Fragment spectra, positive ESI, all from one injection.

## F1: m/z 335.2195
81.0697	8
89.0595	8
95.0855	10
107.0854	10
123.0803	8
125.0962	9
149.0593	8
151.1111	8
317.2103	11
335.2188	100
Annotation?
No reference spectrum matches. No confident formula. By mass alone: 151.1111 C10H15O+, 125.0962 C8H13O+, 123.0803 C8H11O+, 107.0854 C8H11+, 95.0855 C7H11+, 89.0595 C4H9O2+, 81.0697 C6H9+. Possible markers: 89.0595 (polyethylene glycol unit). RT 5.9 min.

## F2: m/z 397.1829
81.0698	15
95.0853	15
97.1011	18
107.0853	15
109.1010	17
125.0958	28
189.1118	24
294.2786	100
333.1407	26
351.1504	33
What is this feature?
Ion formula probably C18H30NaO8+. Possibly formed in the source. RT 5.9 min.

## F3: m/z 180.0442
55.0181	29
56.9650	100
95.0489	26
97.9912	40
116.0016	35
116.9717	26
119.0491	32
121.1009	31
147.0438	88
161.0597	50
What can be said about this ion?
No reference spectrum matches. No confident formula. By mass alone: 55.0181 C3H3O+. RT 5.9 min.

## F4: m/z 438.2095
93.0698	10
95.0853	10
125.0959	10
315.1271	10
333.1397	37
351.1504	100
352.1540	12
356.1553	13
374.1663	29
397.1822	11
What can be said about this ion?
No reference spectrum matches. No confident formula. By mass alone: 125.0959 C8H13O+, 95.0853 C7H11+, 93.0698 C7H9+. RT 5.9 min.

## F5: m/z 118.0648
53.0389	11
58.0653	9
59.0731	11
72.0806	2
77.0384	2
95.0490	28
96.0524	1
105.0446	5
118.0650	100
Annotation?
Ion formula probably C8H8N+. RT 6.0 min.

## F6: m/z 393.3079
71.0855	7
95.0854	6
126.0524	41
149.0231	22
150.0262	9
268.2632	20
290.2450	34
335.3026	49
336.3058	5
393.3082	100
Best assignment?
[M+Na]+ of C21H42N2O3; probably Myristamidopropyl betaine, CCCCCCCCCCCCCC(=O)NCCC[N+](C)(C)CC(=O)[O-] or a near isomer. Another ion of the same compound would help confirm this. RT 6.0 min.
Annotated peaks: 393.3082: precursor; 335.3026: C19H40N2NaO+ (C2H2O2 lost); 290.2450: C17H33NNaO+; 268.2632: C17H34NO+; 126.0524: C4H9NNaO2+; 95.0854: C7H11+; 71.0855: C5H11+

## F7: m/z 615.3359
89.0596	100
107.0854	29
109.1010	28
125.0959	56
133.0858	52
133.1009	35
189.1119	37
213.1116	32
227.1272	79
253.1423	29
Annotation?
Ion C31H51O12+, likely [M+H]+ of C31H50O12; structure open. This scan alone may not settle the call. RT 5.9 min.
Annotated peaks: 253.1423: C14H21O4+; 227.1272: C12H19O4+; 213.1116: C11H17O4+; 189.1119: C9H17O4+; 133.1009: C10H13+; 133.0858: C6H13O3+; 125.0959: C8H13O+; 109.1010: C8H13+; 107.0854: C8H11+; 89.0596: C4H9O2+

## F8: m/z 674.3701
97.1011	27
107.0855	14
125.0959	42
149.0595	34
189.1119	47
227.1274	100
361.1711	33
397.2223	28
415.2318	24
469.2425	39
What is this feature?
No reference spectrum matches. Tentative formulas, best first: C31H57NNaO13+ 0.12. By mass alone: 125.0959 C8H13O+, 107.0855 C8H11+, 97.1011 C7H13+. RT 5.9 min.

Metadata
Source given for the study: built environment
Instrument: Q Exactive
Preparation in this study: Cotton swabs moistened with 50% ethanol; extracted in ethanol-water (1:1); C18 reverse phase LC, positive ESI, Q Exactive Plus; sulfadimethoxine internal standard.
Extract: 50% ethanol
Surface location: garbage_can
Setting: office building
Material: metal surface swab
Method: C18 positive ESI Q Exactive Plus
Title: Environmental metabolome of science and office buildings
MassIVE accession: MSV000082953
